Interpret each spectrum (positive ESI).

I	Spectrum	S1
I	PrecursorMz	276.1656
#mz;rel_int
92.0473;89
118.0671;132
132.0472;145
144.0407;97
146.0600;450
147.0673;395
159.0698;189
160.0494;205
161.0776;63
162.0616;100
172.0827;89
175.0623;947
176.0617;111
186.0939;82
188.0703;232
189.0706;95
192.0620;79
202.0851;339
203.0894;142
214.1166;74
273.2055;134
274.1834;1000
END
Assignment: Probably not a sample metabolite as such: calcium adduct ion, CaC15H26NO+. A better scan would help confirm this. Estimated probability 0.71. It comes off at 246 s.

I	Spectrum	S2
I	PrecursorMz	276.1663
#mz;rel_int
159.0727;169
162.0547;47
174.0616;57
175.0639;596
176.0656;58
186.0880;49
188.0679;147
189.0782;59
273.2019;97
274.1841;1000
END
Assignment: Probably not a sample metabolite as such: calcium adduct ion, CaC15H26NO+. A better scan would help confirm this. Estimated probability 0.62. It comes off at 254 s.

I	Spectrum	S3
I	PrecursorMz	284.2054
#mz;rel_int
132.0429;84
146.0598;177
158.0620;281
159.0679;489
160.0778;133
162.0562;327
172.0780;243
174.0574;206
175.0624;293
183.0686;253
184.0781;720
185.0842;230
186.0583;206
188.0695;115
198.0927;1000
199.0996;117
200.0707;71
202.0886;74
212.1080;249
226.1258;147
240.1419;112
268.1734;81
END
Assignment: Probably not a sample metabolite as such: calcium adduct ion, CaC15H32O2+. A better scan would help confirm this. Estimated probability 0.67. It comes off at 267 s.

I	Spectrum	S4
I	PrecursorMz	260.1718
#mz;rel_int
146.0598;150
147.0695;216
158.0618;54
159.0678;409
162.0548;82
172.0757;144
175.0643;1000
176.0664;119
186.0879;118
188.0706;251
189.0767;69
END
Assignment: Probably not a sample metabolite as such: calcium adduct ion, CaC15H26N+. Estimated probability 0.82. It comes off at 239 s.

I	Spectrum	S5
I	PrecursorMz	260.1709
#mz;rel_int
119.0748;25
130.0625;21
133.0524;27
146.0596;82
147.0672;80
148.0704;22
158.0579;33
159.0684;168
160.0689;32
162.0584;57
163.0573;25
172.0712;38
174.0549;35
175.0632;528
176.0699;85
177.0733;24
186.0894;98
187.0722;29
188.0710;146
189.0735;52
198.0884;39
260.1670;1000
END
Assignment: Probably not a sample metabolite as such: calcium adduct ion, CaC15H26N+. Estimated probability 0.82. It comes off at 220 s.

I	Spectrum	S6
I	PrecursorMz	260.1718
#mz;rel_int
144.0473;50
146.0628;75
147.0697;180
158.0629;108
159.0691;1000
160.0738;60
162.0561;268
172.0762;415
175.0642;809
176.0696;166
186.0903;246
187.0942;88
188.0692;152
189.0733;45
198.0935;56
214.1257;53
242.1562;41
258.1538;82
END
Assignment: Probably not a sample metabolite as such: calcium adduct ion, CaC15H26N+. Estimated probability 0.82. It comes off at 229 s.

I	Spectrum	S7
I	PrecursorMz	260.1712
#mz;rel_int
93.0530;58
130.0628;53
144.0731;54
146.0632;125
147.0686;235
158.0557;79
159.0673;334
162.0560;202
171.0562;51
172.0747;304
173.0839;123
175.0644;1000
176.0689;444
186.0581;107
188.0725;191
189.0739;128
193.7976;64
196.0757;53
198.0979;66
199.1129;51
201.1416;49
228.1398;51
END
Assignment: Probably not a sample metabolite as such: calcium adduct ion, CaC15H26N+. A better scan would help confirm this. Estimated probability 0.61. It comes off at 212 s.

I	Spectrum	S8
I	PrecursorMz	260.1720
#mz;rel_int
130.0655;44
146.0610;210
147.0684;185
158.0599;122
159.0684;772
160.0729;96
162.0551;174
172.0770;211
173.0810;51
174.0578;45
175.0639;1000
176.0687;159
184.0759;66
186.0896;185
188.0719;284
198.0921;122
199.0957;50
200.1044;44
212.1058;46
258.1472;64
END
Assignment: Probably not a sample metabolite as such: calcium adduct ion, CaC15H26N+. Estimated probability 0.82. It comes off at 233 s.

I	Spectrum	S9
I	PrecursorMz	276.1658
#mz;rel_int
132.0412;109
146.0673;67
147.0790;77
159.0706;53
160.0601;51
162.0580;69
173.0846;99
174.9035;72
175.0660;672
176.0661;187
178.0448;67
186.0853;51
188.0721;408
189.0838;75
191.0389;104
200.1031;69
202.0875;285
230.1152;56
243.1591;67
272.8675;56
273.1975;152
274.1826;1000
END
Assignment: Probably not a sample metabolite as such: calcium adduct ion, CaC15H26NO+. A better scan would help confirm this. Estimated probability 0.57. It comes off at 244 s.

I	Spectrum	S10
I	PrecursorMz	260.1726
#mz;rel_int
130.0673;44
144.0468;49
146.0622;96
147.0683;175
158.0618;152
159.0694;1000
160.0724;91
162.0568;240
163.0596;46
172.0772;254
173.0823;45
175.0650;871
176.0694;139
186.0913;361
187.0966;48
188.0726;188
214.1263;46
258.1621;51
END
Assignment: Probably not a sample metabolite as such: calcium adduct ion, CaC15H26N+. Estimated probability 0.82. It comes off at 243 s.

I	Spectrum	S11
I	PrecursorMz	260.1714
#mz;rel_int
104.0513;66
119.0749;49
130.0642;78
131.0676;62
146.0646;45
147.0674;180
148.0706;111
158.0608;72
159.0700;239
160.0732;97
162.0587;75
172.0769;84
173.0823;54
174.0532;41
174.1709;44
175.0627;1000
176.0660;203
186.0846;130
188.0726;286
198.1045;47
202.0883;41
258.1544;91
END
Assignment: Probably not a sample metabolite as such: calcium adduct ion, CaC15H26N+. A better scan would help confirm this. Estimated probability 0.70. It comes off at 218 s.

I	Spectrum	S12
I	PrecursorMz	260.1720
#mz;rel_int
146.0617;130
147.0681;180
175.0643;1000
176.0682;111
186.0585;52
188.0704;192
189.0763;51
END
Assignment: Probably not a sample metabolite as such: calcium adduct ion, CaC15H26N+. A better scan would help confirm this. Estimated probability 0.61. It comes off at 254 s.

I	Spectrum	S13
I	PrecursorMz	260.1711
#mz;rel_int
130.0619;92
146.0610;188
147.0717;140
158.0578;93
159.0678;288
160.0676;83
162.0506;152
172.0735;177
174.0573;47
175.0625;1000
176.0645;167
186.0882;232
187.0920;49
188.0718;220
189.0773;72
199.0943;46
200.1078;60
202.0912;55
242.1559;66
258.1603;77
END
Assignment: Probably not a sample metabolite as such: calcium adduct ion, CaC15H26N+. Estimated probability 0.70. It comes off at 223 s.

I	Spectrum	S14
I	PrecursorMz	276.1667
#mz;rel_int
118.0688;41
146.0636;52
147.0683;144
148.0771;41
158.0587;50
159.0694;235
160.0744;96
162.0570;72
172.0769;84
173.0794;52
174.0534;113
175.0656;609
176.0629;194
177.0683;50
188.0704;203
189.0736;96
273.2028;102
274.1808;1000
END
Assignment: Probably not a sample metabolite as such: calcium adduct ion, CaC15H26NO+. A better scan would help confirm this. Estimated probability 0.60. It comes off at 252 s.

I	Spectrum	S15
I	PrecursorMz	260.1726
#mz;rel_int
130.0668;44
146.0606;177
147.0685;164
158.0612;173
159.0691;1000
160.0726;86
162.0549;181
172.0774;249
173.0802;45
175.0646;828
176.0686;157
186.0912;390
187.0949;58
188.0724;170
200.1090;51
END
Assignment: Probably not a sample metabolite as such: calcium adduct ion, CaC15H26N+. Estimated probability 0.70. It comes off at 241 s.

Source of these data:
Source: Pseudomonas aeruginosa
Acquired on: microTOF LC
Study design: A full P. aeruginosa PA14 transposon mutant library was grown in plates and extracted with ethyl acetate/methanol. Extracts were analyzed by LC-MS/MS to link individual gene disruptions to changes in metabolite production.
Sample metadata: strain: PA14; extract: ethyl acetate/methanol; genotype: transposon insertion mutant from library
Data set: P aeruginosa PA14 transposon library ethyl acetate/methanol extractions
Keywords: proteomics
